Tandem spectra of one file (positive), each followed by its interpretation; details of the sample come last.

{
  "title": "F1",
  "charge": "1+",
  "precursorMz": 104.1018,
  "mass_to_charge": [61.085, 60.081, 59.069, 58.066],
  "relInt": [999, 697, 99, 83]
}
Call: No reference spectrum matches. No formula scored well. Elutes at 135 s.

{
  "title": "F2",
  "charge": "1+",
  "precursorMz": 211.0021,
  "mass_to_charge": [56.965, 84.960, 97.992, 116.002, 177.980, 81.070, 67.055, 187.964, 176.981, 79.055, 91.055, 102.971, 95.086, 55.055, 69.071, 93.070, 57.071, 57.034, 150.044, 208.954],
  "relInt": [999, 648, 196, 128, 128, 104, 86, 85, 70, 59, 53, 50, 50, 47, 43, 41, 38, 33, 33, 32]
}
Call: Probably not a sample metabolite as such: calcium adduct ion, CaC6H7N2O4+. Estimated probability 0.56. Elutes at 54 s.

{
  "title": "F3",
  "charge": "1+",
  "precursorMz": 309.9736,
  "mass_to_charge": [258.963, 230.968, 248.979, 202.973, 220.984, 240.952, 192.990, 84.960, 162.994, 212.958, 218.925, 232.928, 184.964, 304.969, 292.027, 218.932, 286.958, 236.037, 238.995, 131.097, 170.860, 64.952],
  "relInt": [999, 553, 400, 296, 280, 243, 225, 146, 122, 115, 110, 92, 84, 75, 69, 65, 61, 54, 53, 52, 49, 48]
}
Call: Reads as inorganic or metal-containing ion. Estimated probability 0.65. Elutes at 116 s.

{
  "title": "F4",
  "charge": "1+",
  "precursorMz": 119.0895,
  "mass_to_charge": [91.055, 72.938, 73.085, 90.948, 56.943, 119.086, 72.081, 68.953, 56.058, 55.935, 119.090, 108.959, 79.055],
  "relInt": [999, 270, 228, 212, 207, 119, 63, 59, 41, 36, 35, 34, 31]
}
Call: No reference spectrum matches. No formula scored well. Neutral losses: CH2O2 to 73.085. Elutes at 200 s.

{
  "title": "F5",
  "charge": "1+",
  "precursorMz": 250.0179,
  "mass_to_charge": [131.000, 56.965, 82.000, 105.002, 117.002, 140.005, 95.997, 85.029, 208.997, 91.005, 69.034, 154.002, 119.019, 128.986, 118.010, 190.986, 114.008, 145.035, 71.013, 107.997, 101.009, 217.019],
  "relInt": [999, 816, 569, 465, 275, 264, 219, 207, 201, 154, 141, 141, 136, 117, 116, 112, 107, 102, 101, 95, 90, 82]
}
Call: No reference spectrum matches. No formula scored well. Fragments with one fitting formula: 85.029 C4H5O2+, 71.013 C3H3O2+, 69.034 C4H5O+. Elutes at 172 s.

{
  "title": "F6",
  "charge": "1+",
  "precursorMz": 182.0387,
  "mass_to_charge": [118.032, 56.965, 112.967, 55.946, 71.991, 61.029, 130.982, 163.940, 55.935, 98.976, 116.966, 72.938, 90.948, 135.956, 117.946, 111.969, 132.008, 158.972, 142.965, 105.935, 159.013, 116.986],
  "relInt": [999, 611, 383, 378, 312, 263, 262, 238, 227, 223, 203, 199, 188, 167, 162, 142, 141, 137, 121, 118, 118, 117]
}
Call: Reads as inorganic or metal-containing ion. Estimated probability 0.80. Elutes at 188 s.

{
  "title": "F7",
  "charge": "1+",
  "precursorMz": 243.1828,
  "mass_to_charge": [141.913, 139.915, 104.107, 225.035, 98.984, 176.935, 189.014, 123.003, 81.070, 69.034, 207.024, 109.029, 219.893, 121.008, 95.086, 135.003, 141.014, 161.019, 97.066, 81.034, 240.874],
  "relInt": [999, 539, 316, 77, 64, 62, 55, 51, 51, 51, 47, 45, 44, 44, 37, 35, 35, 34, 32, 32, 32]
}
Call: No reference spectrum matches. No formula scored well. Fragments with one fitting formula: 104.107 C5H14NO+, 81.070 C6H9+. Often a marker: 104.107 (choline); isomers are possible. Elutes at 129 s.

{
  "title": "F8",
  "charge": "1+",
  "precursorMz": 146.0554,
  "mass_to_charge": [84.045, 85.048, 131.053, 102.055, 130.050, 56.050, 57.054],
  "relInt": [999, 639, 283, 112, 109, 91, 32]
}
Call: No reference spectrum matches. No formula scored well. Fragments with one fitting formula: 102.055 C4H8NO2+. Elutes at 124 s.

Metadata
Organism or sample type: Arabidopsis thaliana
Instrument: Q Exactive
Study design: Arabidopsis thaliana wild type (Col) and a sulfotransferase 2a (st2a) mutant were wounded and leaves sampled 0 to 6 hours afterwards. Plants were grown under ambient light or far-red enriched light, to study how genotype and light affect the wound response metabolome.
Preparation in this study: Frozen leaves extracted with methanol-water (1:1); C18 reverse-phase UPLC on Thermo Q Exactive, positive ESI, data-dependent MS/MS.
Run details: treatment: wounding; time: 3 h after wounding; method: C18 reverse phase, positive ESI, Q Exactive; genotype: sulfotransferase 2a mutant; setting: far-red enriched light; material: leaves; extract: methanol-water (1:1)
Dataset: Athaliana WT mutant 0-6h positive mode
